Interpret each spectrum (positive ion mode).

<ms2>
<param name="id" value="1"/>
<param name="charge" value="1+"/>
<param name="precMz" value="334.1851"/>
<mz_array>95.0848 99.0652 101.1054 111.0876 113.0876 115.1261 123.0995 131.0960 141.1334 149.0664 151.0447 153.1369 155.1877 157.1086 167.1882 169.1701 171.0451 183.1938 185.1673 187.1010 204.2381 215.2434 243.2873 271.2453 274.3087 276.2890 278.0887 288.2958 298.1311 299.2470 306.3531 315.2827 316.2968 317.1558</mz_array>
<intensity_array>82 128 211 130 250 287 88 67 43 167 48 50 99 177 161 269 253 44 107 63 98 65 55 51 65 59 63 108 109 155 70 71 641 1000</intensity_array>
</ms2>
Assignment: The ion is C15H28NO7+. This scan alone may not settle the call. Elutes at 233 s.

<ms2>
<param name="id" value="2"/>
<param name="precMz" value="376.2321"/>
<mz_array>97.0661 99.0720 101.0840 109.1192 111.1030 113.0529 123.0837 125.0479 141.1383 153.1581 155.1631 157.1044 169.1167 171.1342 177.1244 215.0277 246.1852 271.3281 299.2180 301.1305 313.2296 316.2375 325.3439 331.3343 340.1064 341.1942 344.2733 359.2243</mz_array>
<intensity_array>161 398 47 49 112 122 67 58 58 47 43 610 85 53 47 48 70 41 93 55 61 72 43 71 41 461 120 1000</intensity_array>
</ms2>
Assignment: Neutral losses: H2O + NH3 to 341.1942. By mass alone: 141.1383 C8H17N2+. Elutes at 226 s.

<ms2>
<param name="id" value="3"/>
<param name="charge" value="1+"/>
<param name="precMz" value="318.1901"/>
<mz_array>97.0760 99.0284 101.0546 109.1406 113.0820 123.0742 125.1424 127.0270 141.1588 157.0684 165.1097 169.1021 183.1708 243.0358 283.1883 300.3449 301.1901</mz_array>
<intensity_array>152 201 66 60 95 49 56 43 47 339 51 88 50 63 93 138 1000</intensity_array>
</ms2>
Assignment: Best ion formula, uncertain: C15H28NO6+. This scan alone may not settle the call. Elutes at 228 s.

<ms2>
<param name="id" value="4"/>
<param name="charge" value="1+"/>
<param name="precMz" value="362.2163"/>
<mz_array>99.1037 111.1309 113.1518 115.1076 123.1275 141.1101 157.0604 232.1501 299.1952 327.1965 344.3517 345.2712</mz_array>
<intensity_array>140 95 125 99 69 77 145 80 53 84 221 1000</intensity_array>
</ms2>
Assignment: The ion is C17H32NO7+. This scan alone may not settle the call. Much of the strong signal is not assigned to this ion. Elutes at 209 s.

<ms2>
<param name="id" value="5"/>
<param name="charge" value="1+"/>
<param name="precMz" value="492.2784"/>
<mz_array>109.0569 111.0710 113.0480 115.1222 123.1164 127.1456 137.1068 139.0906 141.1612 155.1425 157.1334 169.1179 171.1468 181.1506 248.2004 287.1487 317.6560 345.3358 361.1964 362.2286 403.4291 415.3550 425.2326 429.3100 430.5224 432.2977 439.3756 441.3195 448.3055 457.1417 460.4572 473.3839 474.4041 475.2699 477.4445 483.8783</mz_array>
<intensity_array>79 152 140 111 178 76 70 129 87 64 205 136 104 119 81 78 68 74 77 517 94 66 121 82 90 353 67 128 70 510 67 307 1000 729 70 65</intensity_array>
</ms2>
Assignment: The ion is C23H42NO10+. This scan alone may not settle the call. Elutes at 218 s.

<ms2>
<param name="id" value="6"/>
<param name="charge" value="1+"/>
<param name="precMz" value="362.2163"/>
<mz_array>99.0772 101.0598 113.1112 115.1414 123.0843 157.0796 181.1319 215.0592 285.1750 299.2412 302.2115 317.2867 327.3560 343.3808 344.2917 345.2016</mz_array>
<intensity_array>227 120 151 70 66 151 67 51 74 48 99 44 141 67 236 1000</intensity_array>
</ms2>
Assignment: The ion is C17H32NO7+. This scan alone may not settle the call. Much of the strong signal is not assigned to this ion. Elutes at 231 s.

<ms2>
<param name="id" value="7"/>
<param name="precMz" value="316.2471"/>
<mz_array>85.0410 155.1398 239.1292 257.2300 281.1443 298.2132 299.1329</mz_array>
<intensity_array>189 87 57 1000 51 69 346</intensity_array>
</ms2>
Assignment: Best ion formula, uncertain: C17H34NO4+. This scan alone may not settle the call. Much of the strong signal is not assigned to this ion. Elutes at 210 s.

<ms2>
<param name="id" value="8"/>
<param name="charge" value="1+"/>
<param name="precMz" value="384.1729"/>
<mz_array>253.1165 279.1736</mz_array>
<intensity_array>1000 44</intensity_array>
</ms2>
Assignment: Best ion formula, uncertain: C21H26N3O2S+. This scan alone may not settle the call. Much of the strong signal is not assigned to this ion. Elutes at 232 s.

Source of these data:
MS platform: LTQ Velos ETD
This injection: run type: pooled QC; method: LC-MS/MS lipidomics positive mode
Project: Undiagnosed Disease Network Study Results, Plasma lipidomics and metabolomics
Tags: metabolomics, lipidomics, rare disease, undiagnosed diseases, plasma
